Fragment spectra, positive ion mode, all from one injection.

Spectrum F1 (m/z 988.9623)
# Dominant [50-100%]
689.668
# Major [20-50%]
577.580 603.549 605.628 687.763 971.030 971.938 [C64H123O5+ loss of NH3]
# Minor [5-20%]
661.596 688.960 691.784 715.765 717.974 928.983 952.553
# Trace [0-5%]
231.143 253.158 575.566 631.715 702.918 703.891 834.904 856.731 878.848 886.779 903.876 930.832 947.767 956.772
Best ion formula, uncertain: C64H126NO5+. A better scan would help confirm this. Observed at 75.0 min.
Candidates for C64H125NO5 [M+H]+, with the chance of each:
  CCCCCCCCC=CCCCCCCCCCCCC(=O)OCCCCCCCCCCCCC(=O)NC(CO)C(O)CCCCCCCCCCCCCCCCCCCCCCCCCC, p=4%
  CCCCCCCCC=CCCCCCCCCCCCC(=O)OCCCCCCCCCCCCCCCC(=O)NC(CO)C(O)CCCCCCCCCCCCCCCCCCCCCCC, p=4%
  CCCCCCCCCCCCCCCCCCCCCC(=O)OCCCCCCCCC=CCCCCCCCCCC(=O)NC(CO)C(O)CCCCCCCCCCCCCCCCCCC, p=4%
  CCCCCCCCC=CCCCCCCCCCCCC(=O)OCCCCCCCCCCCCCCC(=O)NC(CO)C(O)CCCCCCCCCCCCCCCCCCCCCCCC, p=4%
  CCCCCCCCC=CCCCCCCCCCCCC(=O)OCCCCCCCCCCCCCC(=O)NC(CO)C(O)CCCCCCCCCCCCCCCCCCCCCCCCC, p=3%
  none of these, p=81%

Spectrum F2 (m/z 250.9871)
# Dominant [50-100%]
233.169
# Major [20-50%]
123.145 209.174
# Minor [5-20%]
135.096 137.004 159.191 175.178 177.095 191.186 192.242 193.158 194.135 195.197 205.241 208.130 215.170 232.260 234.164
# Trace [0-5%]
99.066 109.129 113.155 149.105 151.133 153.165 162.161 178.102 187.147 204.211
Reads as inorganic or metal-containing ion. A better scan would help confirm this. Observed at 75.1 min.

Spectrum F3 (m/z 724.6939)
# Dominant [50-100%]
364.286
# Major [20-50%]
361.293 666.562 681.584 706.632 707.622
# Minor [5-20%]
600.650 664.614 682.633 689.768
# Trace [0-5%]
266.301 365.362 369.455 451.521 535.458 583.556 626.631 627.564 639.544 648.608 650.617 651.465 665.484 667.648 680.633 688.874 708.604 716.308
Best ion formula, uncertain: C49H90NO2+. A better scan would help confirm this. Some main peaks are unassigned, so the spectrum may be mixed. Observed at 75.1 min.

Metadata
Sample origin: Homo sapiens
Acquired on: LTQ Orbitrap Velos
Preparation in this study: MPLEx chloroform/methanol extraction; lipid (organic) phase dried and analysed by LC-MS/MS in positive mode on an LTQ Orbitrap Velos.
Time: 18 hours
Method: lipidomics, positive mode
Treatment: MERS-CoV delta35 mutant infection
Material: Calu-3 2B4 cells
Title: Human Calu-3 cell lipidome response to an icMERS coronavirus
